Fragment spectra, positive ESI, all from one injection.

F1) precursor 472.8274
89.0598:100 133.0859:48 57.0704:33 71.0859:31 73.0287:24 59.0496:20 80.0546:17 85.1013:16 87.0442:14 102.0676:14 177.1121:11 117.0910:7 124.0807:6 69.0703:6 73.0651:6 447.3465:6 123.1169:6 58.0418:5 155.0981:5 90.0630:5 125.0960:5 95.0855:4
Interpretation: By mass alone: 123.1169 C9H15+, 89.0598 C4H9O2+, 87.0442 C4H7O2+, 85.1013 C6H13+, 73.0651 C4H9O+, 73.0287 C3H5O2+, 71.0859 C5H11+, 69.0703 C5H9+, 59.0496 C3H7O+, 57.0704 C4H9+. Often a marker: 89.0598 (polyethylene glycol unit); isomers are possible. No formula scored well. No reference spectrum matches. It comes off at 4.6 min.

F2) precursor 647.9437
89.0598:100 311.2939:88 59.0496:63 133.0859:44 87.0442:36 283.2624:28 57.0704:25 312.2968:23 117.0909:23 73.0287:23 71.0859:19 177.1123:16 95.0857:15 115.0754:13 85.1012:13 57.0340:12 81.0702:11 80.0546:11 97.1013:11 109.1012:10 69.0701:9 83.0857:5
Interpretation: By mass alone: 109.1012 C8H13+, 97.1013 C7H13+, 95.0857 C7H11+, 89.0598 C4H9O2+, 87.0442 C4H7O2+, 85.1012 C6H13+, 83.0857 C6H11+, 81.0702 C6H9+, 73.0287 C3H5O2+, 71.0859 C5H11+, 69.0701 C5H9+, 59.0496 C3H7O+, 57.0704 C4H9+, 57.0340 C3H5O+. Often a marker: 89.0598 (polyethylene glycol unit); isomers are possible. No formula scored well. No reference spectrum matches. It comes off at 5.3 min.

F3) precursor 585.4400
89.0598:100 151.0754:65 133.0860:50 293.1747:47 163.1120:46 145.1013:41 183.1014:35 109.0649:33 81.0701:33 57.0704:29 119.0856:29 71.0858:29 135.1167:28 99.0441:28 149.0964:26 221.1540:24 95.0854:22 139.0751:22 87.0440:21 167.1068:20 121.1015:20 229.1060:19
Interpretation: By mass alone: 149.0964 C10H13O+, 145.1013 C11H13+, 135.1167 C10H15+, 121.1015 C9H13+, 119.0856 C9H11+, 95.0854 C7H11+, 89.0598 C4H9O2+, 87.0440 C4H7O2+, 81.0701 C6H9+, 71.0858 C5H11+, 57.0704 C4H9+. Often a marker: 89.0598 (polyethylene glycol unit); isomers are possible. No formula scored well. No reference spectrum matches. It comes off at 5.7 min.

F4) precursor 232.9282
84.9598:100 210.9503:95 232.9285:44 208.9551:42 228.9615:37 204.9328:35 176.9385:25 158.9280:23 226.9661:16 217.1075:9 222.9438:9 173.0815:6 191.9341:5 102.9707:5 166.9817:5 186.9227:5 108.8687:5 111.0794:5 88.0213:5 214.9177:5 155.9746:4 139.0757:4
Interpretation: Reads as inorganic or metal-containing ion. Confidence 0.80. It comes off at 7.9 min.

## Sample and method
Species: Homo sapiens
MS platform: Q Exactive
Extract: ethanol-water (9:1)
Material: arm skin swab
Method: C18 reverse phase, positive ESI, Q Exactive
Time: day 6
Tags: SEED, untargeted metabolomics, fecal
